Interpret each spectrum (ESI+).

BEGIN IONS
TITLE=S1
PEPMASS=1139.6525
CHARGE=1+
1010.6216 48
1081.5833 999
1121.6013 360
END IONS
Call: Likely Aureobasidin A, CCC(C)C1NC(=O)C2CCCN2C(=O)C(Cc2ccccc2)N(C)C(=O)C(Cc2ccccc2)NC(=O)C(C(C)C)N(C)C(=O)C(C(C)CC)OC(=O)C(C(C)(C)O)N(C)C(=O)C(CC(C)C)NC(=O)C(C(C)C)N(C)C1=O or a close isomer (C60H92N8O11, [M+K]+). Another ion of the same compound would help confirm this. Retention time: 49.2 min. CE 35.

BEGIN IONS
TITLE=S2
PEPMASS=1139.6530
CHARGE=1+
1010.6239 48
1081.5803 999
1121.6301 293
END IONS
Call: Likely Aureobasidin A, CCC(C)C1NC(=O)C2CCCN2C(=O)C(Cc2ccccc2)N(C)C(=O)C(Cc2ccccc2)NC(=O)C(C(C)C)N(C)C(=O)C(C(C)CC)OC(=O)C(C(C)(C)O)N(C)C(=O)C(CC(C)C)NC(=O)C(C(C)C)N(C)C1=O or a close isomer (C60H92N8O11, [M+K]+). Another ion of the same compound would help confirm this. Retention time: 49.2 min. CE 35.
Peak formulas, by exact mass: m/z 1081.5803 C56H82KN8O11+ (loss of C4H10); m/z 1121.6301 C60H90KN8O10+ (loss of H2O)

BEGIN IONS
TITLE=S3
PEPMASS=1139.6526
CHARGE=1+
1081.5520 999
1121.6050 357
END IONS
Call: Ion formula probably C60H92KN8O11+. Another ion of the same compound would help confirm this. Some main peaks are unassigned, so the spectrum may be mixed. Retention time: 49.3 min. CE 35.

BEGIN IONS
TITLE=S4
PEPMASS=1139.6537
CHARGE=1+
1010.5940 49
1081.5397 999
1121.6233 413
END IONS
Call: Ion formula probably C60H92KN8O11+. Another ion of the same compound would help confirm this. Some main peaks are unassigned, so the spectrum may be mixed. Retention time: 49.3 min. CE 35.

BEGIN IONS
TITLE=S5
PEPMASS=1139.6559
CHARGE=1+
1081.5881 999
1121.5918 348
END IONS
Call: Likely Aureobasidin A, CCC(C)C1NC(=O)C2CCCN2C(=O)C(Cc2ccccc2)N(C)C(=O)C(Cc2ccccc2)NC(=O)C(C(C)C)N(C)C(=O)C(C(C)CC)OC(=O)C(C(C)(C)O)N(C)C(=O)C(CC(C)C)NC(=O)C(C(C)C)N(C)C1=O or a close isomer (C60H92N8O11, [M+K]+). Another ion of the same compound would help confirm this. Retention time: 49.3 min. CE 35.

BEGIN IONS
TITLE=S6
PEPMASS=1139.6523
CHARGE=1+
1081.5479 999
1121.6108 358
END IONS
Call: Ion formula probably C60H92KN8O11+. Another ion of the same compound would help confirm this. Some main peaks are unassigned, so the spectrum may be mixed. Retention time: 49.4 min. CE 35.

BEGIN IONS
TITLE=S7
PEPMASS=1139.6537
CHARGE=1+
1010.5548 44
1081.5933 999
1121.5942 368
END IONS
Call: Likely Aureobasidin A, CCC(C)C1NC(=O)C2CCCN2C(=O)C(Cc2ccccc2)N(C)C(=O)C(Cc2ccccc2)NC(=O)C(C(C)C)N(C)C(=O)C(C(C)CC)OC(=O)C(C(C)(C)O)N(C)C(=O)C(CC(C)C)NC(=O)C(C(C)C)N(C)C1=O or a close isomer (C60H92N8O11, [M+K]+). Another ion of the same compound would help confirm this. Retention time: 49.4 min. CE 35.
Peak formulas, by exact mass: m/z 1081.5933 C58H86KN6O11+ (loss of C2H6N2)

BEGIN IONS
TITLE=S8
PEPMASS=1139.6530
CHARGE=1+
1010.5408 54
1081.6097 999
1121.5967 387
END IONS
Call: Likely Aureobasidin A, CCC(C)C1NC(=O)C2CCCN2C(=O)C(Cc2ccccc2)N(C)C(=O)C(Cc2ccccc2)NC(=O)C(C(C)C)N(C)C(=O)C(C(C)CC)OC(=O)C(C(C)(C)O)N(C)C(=O)C(CC(C)C)NC(=O)C(C(C)C)N(C)C1=O or a close isomer (C60H92N8O11, [M+K]+). Another ion of the same compound would help confirm this. Retention time: 49.4 min. CE 35.
Peak formulas, by exact mass: m/z 1081.6097 C57H86KN8O10+ (loss of C3H6O)

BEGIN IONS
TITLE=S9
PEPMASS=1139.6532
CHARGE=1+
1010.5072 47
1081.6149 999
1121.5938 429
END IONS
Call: Tentatively Aureobasidin A, CCC(C)C1NC(=O)C2CCCN2C(=O)C(Cc2ccccc2)N(C)C(=O)C(Cc2ccccc2)NC(=O)C(C(C)C)N(C)C(=O)C(C(C)CC)OC(=O)C(C(C)(C)O)N(C)C(=O)C(CC(C)C)NC(=O)C(C(C)C)N(C)C1=O or a related isomer (C60H92N8O11, [M+K]+). Another ion of the same compound would help confirm this. Retention time: 49.4 min. CE 35.
Peak formulas, by exact mass: m/z 1010.5072 C52H73KN7O11+ (loss of C8H19N)

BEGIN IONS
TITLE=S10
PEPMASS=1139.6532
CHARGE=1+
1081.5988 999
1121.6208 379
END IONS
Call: Likely Aureobasidin A, CCC(C)C1NC(=O)C2CCCN2C(=O)C(Cc2ccccc2)N(C)C(=O)C(Cc2ccccc2)NC(=O)C(C(C)C)N(C)C(=O)C(C(C)CC)OC(=O)C(C(C)(C)O)N(C)C(=O)C(CC(C)C)NC(=O)C(C(C)C)N(C)C1=O or a close isomer (C60H92N8O11, [M+K]+). Another ion of the same compound would help confirm this. Retention time: 49.5 min. CE 35.
Peak formulas, by exact mass: m/z 1081.5988 C58H86KN6O11+ (loss of C2H6N2)

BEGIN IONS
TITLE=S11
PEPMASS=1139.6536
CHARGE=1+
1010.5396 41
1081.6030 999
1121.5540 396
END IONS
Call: Likely Aureobasidin A, CCC(C)C1NC(=O)C2CCCN2C(=O)C(Cc2ccccc2)N(C)C(=O)C(Cc2ccccc2)NC(=O)C(C(C)C)N(C)C(=O)C(C(C)CC)OC(=O)C(C(C)(C)O)N(C)C(=O)C(CC(C)C)NC(=O)C(C(C)C)N(C)C1=O or a close isomer (C60H92N8O11, [M+K]+). Another ion of the same compound would help confirm this. Retention time: 49.5 min. CE 35.

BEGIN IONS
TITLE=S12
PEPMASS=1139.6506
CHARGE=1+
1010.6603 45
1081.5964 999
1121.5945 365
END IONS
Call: Tentatively Aureobasidin A, CCC(C)C1NC(=O)C2CCCN2C(=O)C(Cc2ccccc2)N(C)C(=O)C(Cc2ccccc2)NC(=O)C(C(C)C)N(C)C(=O)C(C(C)CC)OC(=O)C(C(C)(C)O)N(C)C(=O)C(CC(C)C)NC(=O)C(C(C)C)N(C)C1=O or a related isomer (C60H92N8O11, [M+K]+). Another ion of the same compound would help confirm this. Retention time: 49.5 min. CE 35.
Peak formulas, by exact mass: m/z 1081.5964 C58H86KN6O11+ (loss of C2H6N2)

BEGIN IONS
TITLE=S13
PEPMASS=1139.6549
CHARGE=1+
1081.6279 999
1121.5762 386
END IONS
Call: Ion formula probably C60H92KN8O11+. Another ion of the same compound would help confirm this. Retention time: 49.6 min. CE 35.

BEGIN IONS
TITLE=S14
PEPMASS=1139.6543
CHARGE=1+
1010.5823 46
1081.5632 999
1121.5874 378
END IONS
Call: Likely Aureobasidin A, CCC(C)C1NC(=O)C2CCCN2C(=O)C(Cc2ccccc2)N(C)C(=O)C(Cc2ccccc2)NC(=O)C(C(C)C)N(C)C(=O)C(C(C)CC)OC(=O)C(C(C)(C)O)N(C)C(=O)C(CC(C)C)NC(=O)C(C(C)C)N(C)C1=O or a close isomer (C60H92N8O11, [M+K]+). Another ion of the same compound would help confirm this. Retention time: 49.6 min. CE 35.
Peak formulas, by exact mass: m/z 1081.5632 C56H82KN8O11+ (loss of C4H10)

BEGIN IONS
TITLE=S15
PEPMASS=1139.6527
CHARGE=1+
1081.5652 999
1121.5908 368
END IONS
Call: Tentatively Aureobasidin A, CCC(C)C1NC(=O)C2CCCN2C(=O)C(Cc2ccccc2)N(C)C(=O)C(Cc2ccccc2)NC(=O)C(C(C)C)N(C)C(=O)C(C(C)CC)OC(=O)C(C(C)(C)O)N(C)C(=O)C(CC(C)C)NC(=O)C(C(C)C)N(C)C1=O or a related isomer (C60H92N8O11, [M+K]+). Another ion of the same compound would help confirm this. Retention time: 49.6 min. CE 35.
Peak formulas, by exact mass: m/z 1081.5652 C56H82KN8O11+ (loss of C4H10)

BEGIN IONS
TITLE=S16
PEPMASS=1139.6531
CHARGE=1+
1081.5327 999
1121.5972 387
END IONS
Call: Ion formula probably C60H92KN8O11+. Another ion of the same compound would help confirm this. Some main peaks are unassigned, so the spectrum may be mixed. Retention time: 49.6 min. CE 35.

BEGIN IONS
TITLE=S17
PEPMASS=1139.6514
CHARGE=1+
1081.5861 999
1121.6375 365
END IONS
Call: Likely Aureobasidin A, CCC(C)C1NC(=O)C2CCCN2C(=O)C(Cc2ccccc2)N(C)C(=O)C(Cc2ccccc2)NC(=O)C(C(C)C)N(C)C(=O)C(C(C)CC)OC(=O)C(C(C)(C)O)N(C)C(=O)C(CC(C)C)NC(=O)C(C(C)C)N(C)C1=O or a close isomer (C60H92N8O11, [M+K]+). Another ion of the same compound would help confirm this. Retention time: 49.7 min. CE 35.
Peak formulas, by exact mass: m/z 1121.6375 C60H90KN8O10+ (loss of H2O)

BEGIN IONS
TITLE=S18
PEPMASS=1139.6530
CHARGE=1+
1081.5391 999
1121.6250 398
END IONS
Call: Ion formula probably C60H92KN8O11+. Another ion of the same compound would help confirm this. Some main peaks are unassigned, so the spectrum may be mixed. Retention time: 49.7 min. CE 35.

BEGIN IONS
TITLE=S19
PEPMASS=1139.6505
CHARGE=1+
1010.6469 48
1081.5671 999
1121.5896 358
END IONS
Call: Tentatively Aureobasidin A, CCC(C)C1NC(=O)C2CCCN2C(=O)C(Cc2ccccc2)N(C)C(=O)C(Cc2ccccc2)NC(=O)C(C(C)C)N(C)C(=O)C(C(C)CC)OC(=O)C(C(C)(C)O)N(C)C(=O)C(CC(C)C)NC(=O)C(C(C)C)N(C)C1=O or a related isomer (C60H92N8O11, [M+K]+). Another ion of the same compound would help confirm this. Retention time: 49.8 min. CE 35.
Peak formulas, by exact mass: m/z 1081.5671 C56H82KN8O11+ (loss of C4H10)

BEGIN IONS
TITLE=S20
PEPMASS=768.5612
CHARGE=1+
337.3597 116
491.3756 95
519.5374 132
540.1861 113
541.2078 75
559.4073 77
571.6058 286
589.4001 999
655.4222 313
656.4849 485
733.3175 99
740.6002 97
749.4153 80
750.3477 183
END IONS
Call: Tentatively the lipid HexCer 37:4;O4 (C43H77NO10, [M+H]+). This scan alone may not settle the call. Retention time: 51.1 min. CE 35.
Peak formulas, by exact mass: m/z 491.3756 C30H51O5+; m/z 589.4001 C31H57O10+ (loss of C12H21N); m/z 656.4849 C40H66NO6+ (loss of C3H12O4)

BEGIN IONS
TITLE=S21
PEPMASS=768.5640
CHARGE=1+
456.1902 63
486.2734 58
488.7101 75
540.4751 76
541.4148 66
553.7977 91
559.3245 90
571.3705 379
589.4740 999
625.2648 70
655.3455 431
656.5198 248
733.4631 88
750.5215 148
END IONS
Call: Tentatively the lipid HexCer 37:4;O4 (C43H77NO10, [M+H]+). This scan alone may not settle the call. Retention time: 51.1 min. CE 35.
Peak formulas, by exact mass: m/z 486.2734 C24H40NO9+; m/z 540.4751 C36H62NO2+; m/z 541.4148 C31H57O7+; m/z 656.5198 C41H70NO5+ (loss of C2H8O5)

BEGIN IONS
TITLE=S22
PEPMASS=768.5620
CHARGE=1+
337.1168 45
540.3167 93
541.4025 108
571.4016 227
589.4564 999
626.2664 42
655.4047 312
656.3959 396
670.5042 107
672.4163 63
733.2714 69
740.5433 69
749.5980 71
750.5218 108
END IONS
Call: Tentatively the lipid HexCer 37:4;O4 (C43H77NO10, [M+H]+). This scan alone may not settle the call. Retention time: 51.2 min. CE 35.
Peak formulas, by exact mass: m/z 540.3167 C28H46NO9+; m/z 670.5042 C41H68NO6+ (loss of C2H10O4)

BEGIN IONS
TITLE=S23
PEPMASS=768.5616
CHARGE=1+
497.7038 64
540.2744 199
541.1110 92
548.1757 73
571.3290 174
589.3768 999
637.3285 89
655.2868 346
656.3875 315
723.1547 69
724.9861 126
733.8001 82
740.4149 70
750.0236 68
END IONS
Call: Ion formula probably C43H78NO10+. This scan alone may not settle the call. Some main peaks are unassigned, so the spectrum may be mixed. Retention time: 51.2 min. CE 35.

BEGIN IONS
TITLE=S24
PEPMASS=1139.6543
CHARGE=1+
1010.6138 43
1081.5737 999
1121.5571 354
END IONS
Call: Tentatively Aureobasidin A, CCC(C)C1NC(=O)C2CCCN2C(=O)C(Cc2ccccc2)N(C)C(=O)C(Cc2ccccc2)NC(=O)C(C(C)C)N(C)C(=O)C(C(C)CC)OC(=O)C(C(C)(C)O)N(C)C(=O)C(CC(C)C)NC(=O)C(C(C)C)N(C)C1=O or a related isomer (C60H92N8O11, [M+K]+). Another ion of the same compound would help confirm this. Retention time: 54.7 min. CE 35.
Peak formulas, by exact mass: m/z 1081.5737 C56H82KN8O11+ (loss of C4H10)

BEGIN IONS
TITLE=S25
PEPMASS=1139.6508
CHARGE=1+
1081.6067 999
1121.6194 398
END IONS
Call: Tentatively Aureobasidin A, CCC(C)C1NC(=O)C2CCCN2C(=O)C(Cc2ccccc2)N(C)C(=O)C(Cc2ccccc2)NC(=O)C(C(C)C)N(C)C(=O)C(C(C)CC)OC(=O)C(C(C)(C)O)N(C)C(=O)C(CC(C)C)NC(=O)C(C(C)C)N(C)C1=O or a related isomer (C60H92N8O11, [M+K]+). Another ion of the same compound would help confirm this. Retention time: 54.7 min. CE 35.

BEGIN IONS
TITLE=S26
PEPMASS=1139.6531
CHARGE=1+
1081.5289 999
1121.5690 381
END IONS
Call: Ion formula probably C60H92KN8O11+. Another ion of the same compound would help confirm this. Some main peaks are unassigned, so the spectrum may be mixed. Retention time: 54.7 min. CE 35.

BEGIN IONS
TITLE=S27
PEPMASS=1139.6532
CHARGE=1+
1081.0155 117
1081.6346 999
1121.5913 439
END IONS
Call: Tentatively Aureobasidin A, CCC(C)C1NC(=O)C2CCCN2C(=O)C(Cc2ccccc2)N(C)C(=O)C(Cc2ccccc2)NC(=O)C(C(C)C)N(C)C(=O)C(C(C)CC)OC(=O)C(C(C)(C)O)N(C)C(=O)C(CC(C)C)NC(=O)C(C(C)C)N(C)C1=O or a related isomer (C60H92N8O11, [M+K]+). Another ion of the same compound would help confirm this. Retention time: 54.7 min. CE 35.
Peak formulas, by exact mass: m/z 1081.6346 C59H90KN6O10+ (loss of CH2N2O)

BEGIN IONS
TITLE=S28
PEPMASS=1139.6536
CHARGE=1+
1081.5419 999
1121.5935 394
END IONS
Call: Ion formula probably C60H92KN8O11+. Another ion of the same compound would help confirm this. Some main peaks are unassigned, so the spectrum may be mixed. Retention time: 54.8 min. CE 35.

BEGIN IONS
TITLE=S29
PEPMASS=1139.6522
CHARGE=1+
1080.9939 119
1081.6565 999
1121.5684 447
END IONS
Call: Tentatively Aureobasidin A, CCC(C)C1NC(=O)C2CCCN2C(=O)C(Cc2ccccc2)N(C)C(=O)C(Cc2ccccc2)NC(=O)C(C(C)C)N(C)C(=O)C(C(C)CC)OC(=O)C(C(C)(C)O)N(C)C(=O)C(CC(C)C)NC(=O)C(C(C)C)N(C)C1=O or a related isomer (C60H92N8O11, [M+K]+). Another ion of the same compound would help confirm this. Retention time: 54.8 min. CE 35.

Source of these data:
Species named by the depositors: Brassica oleracea var. capitata
Instrument: LTQ-FT (Thermo Fisher Scientific)
Sample metadata: organism: Brassica oleracea var. capitata; cultivar: YR Tenkuu; tissue: leaf
Study: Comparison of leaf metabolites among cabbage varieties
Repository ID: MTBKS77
